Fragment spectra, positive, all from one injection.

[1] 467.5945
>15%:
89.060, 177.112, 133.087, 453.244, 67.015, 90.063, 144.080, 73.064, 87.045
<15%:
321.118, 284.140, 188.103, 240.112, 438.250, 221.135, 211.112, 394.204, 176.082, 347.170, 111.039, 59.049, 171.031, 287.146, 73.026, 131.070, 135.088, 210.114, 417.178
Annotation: No confident formula. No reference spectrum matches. tR 11.9 min.

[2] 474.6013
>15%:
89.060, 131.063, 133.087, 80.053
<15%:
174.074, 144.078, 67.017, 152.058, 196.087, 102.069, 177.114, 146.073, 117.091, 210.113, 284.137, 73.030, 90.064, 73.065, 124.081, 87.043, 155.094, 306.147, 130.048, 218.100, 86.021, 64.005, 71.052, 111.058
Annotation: No confident formula. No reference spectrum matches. tR 12.0 min.

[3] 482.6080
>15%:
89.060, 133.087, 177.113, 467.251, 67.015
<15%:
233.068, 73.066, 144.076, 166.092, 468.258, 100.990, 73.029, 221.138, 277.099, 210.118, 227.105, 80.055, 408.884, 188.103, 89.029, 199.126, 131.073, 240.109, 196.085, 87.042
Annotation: No confident formula. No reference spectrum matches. tR 12.0 min.

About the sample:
Source: Mus musculus
Mass spectrometer: 6545 Q-TOF LC/MS
This injection: latitude and longitude as deposited: 40.00 N, 83.02 W; treatment: IL-4 engineered extracellular vesicles; health: ARDS (acute respiratory distress syndrome); extract: chloroform-methanol-water (1:3:1); material: bronchoalveolar lavage fluid
Project: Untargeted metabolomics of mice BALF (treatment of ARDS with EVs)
